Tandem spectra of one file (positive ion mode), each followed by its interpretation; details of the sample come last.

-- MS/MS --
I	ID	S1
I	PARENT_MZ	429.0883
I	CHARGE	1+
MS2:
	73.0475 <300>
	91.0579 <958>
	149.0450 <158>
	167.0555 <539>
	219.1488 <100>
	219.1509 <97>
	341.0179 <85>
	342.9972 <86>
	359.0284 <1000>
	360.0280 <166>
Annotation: Likely siloxane background ion. Eluted at 2367 s.

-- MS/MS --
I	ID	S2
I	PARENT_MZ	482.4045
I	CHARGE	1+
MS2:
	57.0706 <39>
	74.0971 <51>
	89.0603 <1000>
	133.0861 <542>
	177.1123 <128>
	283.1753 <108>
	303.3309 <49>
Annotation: Likely formula C25H52O7 ([M+NH4]+, ion C25H56NO7+). Class: Organooxygen compounds. Eluted at 2195 s.
Possible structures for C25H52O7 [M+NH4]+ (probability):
CCCCCCCCCCCCCOCCOCCOCCOCCOCCOCCO (27%)
CCCCCCCCCCCC(C)OCCOCCOCCOCCOCCOCCO (in silico) (8%)
none of these (65%)
Peak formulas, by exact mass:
283.1753 C12H27O7+

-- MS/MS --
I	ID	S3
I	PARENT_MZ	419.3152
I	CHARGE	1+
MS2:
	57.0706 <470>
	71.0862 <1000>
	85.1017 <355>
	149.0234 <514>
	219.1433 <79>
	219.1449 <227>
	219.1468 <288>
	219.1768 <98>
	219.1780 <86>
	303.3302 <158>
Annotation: Likely formula C26H42O4 ([M+H]+, ion C26H43O4+). A better scan would help confirm this. Eluted at 2286 s.
Possible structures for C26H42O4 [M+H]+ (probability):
Maxacalcitol, C=C1C(=CC=C2CCCC3(C)C2CCC3C(C)OCCC(C)(C)O)CC(O)CC1O (23%)
Diisononyl phthalate, CC(C)CCCCCCOC(=O)c1ccccc1C(=O)OCCCCCCC(C)C (9%)
Octyl decyl phthalate, CCCCCCCCCCOC(=O)c1ccccc1C(=O)OCCCCCCCC (5%)
none of these (63%)
Peak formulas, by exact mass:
57.0706 C4H9+
71.0862 C5H11+
85.1017 C6H13+
149.0234 C8H5O3+

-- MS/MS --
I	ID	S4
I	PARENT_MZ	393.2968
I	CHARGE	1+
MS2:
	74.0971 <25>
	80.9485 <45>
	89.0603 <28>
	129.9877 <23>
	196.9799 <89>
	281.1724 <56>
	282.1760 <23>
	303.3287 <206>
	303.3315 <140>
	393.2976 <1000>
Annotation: Fragments with one fitting formula: 89.0603 C4H9O2+, 74.0971 C4H12N+. Eluted at 2200 s.

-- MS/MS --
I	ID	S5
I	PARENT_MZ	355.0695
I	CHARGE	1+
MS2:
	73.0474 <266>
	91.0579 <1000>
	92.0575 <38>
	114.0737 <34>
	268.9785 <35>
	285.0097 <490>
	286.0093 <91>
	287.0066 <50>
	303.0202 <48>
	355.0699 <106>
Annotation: Likely siloxane background ion. Eluted at 2344 s.

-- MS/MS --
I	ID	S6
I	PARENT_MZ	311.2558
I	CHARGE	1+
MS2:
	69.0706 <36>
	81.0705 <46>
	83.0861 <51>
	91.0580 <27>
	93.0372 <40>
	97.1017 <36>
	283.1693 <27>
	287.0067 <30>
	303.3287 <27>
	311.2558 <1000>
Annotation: Fragments with one fitting formula: 97.1017 C7H13+, 83.0861 C6H11+, 81.0705 C6H9+, 69.0706 C5H9+. Eluted at 2158 s.

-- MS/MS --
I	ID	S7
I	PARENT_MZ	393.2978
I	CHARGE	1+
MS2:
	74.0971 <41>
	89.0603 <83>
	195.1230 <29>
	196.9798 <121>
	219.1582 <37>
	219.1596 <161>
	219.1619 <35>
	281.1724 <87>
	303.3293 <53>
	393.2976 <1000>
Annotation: Best ion formula, uncertain: C22H42NaO4+. Eluted at 2169 s.

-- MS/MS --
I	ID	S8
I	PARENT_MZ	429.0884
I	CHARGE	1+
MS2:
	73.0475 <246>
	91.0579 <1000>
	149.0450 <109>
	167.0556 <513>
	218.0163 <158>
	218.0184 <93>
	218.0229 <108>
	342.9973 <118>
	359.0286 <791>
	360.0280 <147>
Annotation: Likely siloxane background ion. Eluted at 2275 s.

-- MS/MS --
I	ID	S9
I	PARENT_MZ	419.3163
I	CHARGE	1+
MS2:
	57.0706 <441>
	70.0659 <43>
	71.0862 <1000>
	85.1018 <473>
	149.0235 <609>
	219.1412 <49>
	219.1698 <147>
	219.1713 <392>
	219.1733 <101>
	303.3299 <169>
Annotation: Likely formula C26H42O4 ([M+H]+, ion C26H43O4+). A better scan would help confirm this. Eluted at 2256 s.
Possible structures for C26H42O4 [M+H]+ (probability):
Maxacalcitol, C=C1C(=CC=C2CCCC3(C)C2CCC3C(C)OCCC(C)(C)O)CC(O)CC1O (29%)
Diisononyl phthalate, CC(C)CCCCCCOC(=O)c1ccccc1C(=O)OCCCCCCC(C)C (11%)
Octyl decyl phthalate, CCCCCCCCCCOC(=O)c1ccccc1C(=O)OCCCCCCCC (6%)
Dinonyl phthalate, CCCCCCCCCOC(=O)c1ccccc1C(=O)OCCCCCCCCC (3%)
Bis(3,5,5-trimethylhexyl) phthalate, CC(CCOC(=O)c1ccccc1C(=O)OCCC(C)CC(C)(C)C)CC(C)(C)C (3%)
none of these (48%)
Peak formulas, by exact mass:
57.0706 C4H9+
71.0862 C5H11+
85.1018 C6H13+
149.0235 C8H5O3+

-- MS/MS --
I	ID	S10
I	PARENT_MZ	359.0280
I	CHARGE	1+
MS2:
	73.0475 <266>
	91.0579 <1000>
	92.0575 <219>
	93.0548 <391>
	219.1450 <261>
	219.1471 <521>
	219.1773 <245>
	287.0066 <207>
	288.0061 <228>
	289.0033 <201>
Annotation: Fragments with one fitting formula: 93.0548 C3H9O3+. Eluted at 2320 s.

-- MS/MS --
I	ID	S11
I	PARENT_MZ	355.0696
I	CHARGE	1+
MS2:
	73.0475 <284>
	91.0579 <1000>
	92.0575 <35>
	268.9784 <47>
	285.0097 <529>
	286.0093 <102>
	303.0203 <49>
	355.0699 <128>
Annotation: Likely siloxane background ion. Eluted at 2385 s.

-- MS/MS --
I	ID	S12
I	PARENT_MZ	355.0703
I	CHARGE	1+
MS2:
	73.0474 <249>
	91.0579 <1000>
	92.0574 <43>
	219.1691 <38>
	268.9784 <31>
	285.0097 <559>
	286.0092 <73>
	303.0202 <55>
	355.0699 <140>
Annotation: Likely siloxane background ion. Eluted at 2229 s.

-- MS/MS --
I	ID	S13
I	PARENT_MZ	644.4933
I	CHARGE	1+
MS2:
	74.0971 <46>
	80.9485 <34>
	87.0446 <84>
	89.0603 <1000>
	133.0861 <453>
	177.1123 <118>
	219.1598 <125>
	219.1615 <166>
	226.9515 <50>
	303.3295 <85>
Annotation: Tentatively CCCCCCCCCCCCOCCOCCOCCOCCOCCOCCOCCOCCOCCOCCO or a related isomer (C32H66O11, [M+NH4]+). Eluted at 2196 s.
Possible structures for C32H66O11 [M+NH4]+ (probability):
CCCCCCCCCCCCOCCOCCOCCOCCOCCOCCOCCOCCOCCOCCO (36%)
none of these (64%)
Peak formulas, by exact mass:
87.0446 C4H7O2+
89.0603 C4H9O2+
219.1598 C11H23O4+
219.1615 C14H21NO+•

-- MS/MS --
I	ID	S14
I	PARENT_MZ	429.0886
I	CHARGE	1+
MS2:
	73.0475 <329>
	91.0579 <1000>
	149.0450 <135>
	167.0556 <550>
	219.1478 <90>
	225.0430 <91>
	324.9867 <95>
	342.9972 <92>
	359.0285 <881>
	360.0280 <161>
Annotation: Likely siloxane background ion. Eluted at 2306 s.

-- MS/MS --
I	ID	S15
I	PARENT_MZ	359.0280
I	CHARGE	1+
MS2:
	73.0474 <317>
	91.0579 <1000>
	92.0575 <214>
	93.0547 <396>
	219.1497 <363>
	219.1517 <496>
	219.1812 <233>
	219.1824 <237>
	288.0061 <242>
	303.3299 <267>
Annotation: Fragments with one fitting formula: 93.0547 C3H9O3+. Eluted at 2381 s.

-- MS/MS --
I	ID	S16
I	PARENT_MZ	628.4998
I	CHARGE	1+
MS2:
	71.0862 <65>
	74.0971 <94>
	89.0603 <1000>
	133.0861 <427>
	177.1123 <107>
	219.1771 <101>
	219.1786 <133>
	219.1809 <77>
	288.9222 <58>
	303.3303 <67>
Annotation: Tentatively CCCCCCCCCCCCCCOCCOCCOCCOCCOCCOCCOCCOCCOCCO or a related isomer (C32H66O10, [M+NH4]+). Eluted at 2156 s.
Possible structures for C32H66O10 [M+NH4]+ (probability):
CCCCCCCCCCCCCCOCCOCCOCCOCCOCCOCCOCCOCCOCCO (31%)
none of these (69%)
Peak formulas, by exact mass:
71.0862 C5H11+
89.0603 C4H9O2+

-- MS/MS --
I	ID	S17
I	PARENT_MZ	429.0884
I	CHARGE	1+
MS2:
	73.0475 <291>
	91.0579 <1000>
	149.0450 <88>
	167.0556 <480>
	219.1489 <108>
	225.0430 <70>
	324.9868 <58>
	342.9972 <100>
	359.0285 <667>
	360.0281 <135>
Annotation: Likely siloxane background ion. Eluted at 2336 s.

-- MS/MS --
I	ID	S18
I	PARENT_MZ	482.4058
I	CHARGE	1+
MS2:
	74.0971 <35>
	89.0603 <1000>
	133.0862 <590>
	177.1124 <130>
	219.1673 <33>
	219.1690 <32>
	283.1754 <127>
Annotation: Likely formula C25H52O7 ([M+NH4]+, ion C25H56NO7+). Class: Organooxygen compounds. Eluted at 2164 s.
Possible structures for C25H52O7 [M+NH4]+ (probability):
CCCCCCCCCCCCCOCCOCCOCCOCCOCCOCCO (27%)
CCCCCCCCCCCC(C)OCCOCCOCCOCCOCCOCCO (in silico) (8%)
none of these (65%)
Peak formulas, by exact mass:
283.1754 C12H27O7+

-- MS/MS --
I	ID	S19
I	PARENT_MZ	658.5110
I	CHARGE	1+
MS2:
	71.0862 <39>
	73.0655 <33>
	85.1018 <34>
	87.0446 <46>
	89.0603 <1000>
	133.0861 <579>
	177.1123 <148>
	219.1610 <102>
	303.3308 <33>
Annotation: Likely formula C33H68O11 ([M+NH4]+, ion C33H72NO11+). Eluted at 2166 s.
Possible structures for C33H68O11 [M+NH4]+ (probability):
C13-Alcohol-10-ethoxylate, CCCCCCCCCCCCCOCCOCCOCCOCCOCCOCCOCCOCCOCCOCCO (23%)
CCCCCCCCCCCC(C)OCCOCCOCCOCCOCCOCCOCCOCCOCCOCCO (20%)
CC(C)CCCCCCCCCCOCCOCCOCCOCCOCCOCCOCCOCCOCCOCCO (5%)
none of these (52%)
Peak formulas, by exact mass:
87.0446 C4H7O2+
89.0603 C4H9O2+

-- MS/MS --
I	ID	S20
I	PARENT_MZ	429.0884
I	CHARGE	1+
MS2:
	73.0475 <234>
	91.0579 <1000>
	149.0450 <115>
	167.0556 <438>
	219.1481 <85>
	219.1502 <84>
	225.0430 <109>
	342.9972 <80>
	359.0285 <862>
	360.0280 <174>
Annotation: Likely siloxane background ion. Eluted at 2399 s.

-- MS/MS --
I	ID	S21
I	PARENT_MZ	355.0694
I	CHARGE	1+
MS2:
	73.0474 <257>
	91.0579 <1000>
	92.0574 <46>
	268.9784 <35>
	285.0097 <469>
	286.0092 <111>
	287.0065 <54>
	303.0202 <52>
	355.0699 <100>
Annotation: Likely siloxane background ion. Eluted at 2312 s.

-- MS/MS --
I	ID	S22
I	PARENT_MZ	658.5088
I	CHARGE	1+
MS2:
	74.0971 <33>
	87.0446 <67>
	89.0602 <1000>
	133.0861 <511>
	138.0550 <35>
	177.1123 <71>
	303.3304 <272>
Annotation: Likely formula C33H68O11 ([M+NH4]+, ion C33H72NO11+). Class: Organooxygen compounds. Eluted at 2198 s.
Possible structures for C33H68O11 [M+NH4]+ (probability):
C13-Alcohol-10-ethoxylate, CCCCCCCCCCCCCOCCOCCOCCOCCOCCOCCOCCOCCOCCOCCO (22%)
CCCCCCCCCCCC(C)OCCOCCOCCOCCOCCOCCOCCOCCOCCOCCO (20%)
CC(C)CCCCCCCCCCOCCOCCOCCOCCOCCOCCOCCOCCOCCOCCO (5%)
none of these (53%)
Peak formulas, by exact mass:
87.0446 C4H7O2+
89.0602 C4H9O2+

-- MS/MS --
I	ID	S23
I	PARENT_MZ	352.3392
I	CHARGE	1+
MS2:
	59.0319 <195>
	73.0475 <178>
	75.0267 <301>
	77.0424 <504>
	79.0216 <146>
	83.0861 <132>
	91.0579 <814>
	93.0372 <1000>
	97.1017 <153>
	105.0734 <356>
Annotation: Fragments with one fitting formula: 97.1017 C7H13+, 83.0861 C6H11+. Eluted at 2185 s.

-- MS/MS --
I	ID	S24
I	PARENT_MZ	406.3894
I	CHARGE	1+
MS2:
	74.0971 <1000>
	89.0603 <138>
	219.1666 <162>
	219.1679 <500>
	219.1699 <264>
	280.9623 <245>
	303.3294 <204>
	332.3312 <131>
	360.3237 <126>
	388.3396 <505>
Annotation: Fragments with one fitting formula: 89.0603 C4H9O2+, 74.0971 C4H12N+. Eluted at 2159 s.

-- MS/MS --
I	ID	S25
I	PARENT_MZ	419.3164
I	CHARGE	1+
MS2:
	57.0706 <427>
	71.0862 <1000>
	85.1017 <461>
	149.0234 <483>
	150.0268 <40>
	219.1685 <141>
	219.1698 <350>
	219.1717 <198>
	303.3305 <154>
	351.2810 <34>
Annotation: Likely formula C26H42O4 ([M+H]+, ion C26H43O4+). A better scan would help confirm this. Eluted at 2226 s.
Possible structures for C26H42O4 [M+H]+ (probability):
Diisononyl phthalate, CC(C)CCCCCCOC(=O)c1ccccc1C(=O)OCCCCCCC(C)C (20%)
Maxacalcitol, C=C1C(=CC=C2CCCC3(C)C2CCC3C(C)OCCC(C)(C)O)CC(O)CC1O (15%)
Bis(3,5,5-trimethylhexyl) phthalate, CC(CCOC(=O)c1ccccc1C(=O)OCCC(C)CC(C)(C)C)CC(C)(C)C (6%)
CC(C)CCCCCCCOC(=O)c1ccccc1C(=O)OCCCCCC(C)C (4%)
bis(3,3,5-trimethylhexyl) benzene-1,2-dicarboxylate, CC(C)CC(C)(C)CCOC(=O)c1ccccc1C(=O)OCCC(C)(C)CC(C)C (3%)
none of these (52%)
Peak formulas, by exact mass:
57.0706 C4H9+
71.0862 C5H11+
85.1017 C6H13+
149.0234 C8H5O3+

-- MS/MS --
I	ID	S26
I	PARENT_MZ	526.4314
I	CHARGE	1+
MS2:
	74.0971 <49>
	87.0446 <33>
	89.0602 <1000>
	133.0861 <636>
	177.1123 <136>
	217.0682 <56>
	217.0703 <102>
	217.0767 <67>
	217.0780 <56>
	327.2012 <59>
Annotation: Best ion formula, uncertain: C27H60NO8+. Class: Organooxygen compounds. Eluted at 2186 s.
Possible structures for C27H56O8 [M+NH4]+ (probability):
CCCCCCCCCCCCCOCCOCCOCCOCCOCCOCCOCCO (12%)
CC(C)CCCCCCCCCCOCCOCCOCCOCCOCCOCCOCCO (3%)
CCCCCCCCCCCC(C)OCCOCCOCCOCCOCCOCCOCCO (in silico) (3%)
none of these (82%)
Peak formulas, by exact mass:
327.2012 C14H31O8+

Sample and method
Instrument: Q Exactive HF
Run type: blank
Data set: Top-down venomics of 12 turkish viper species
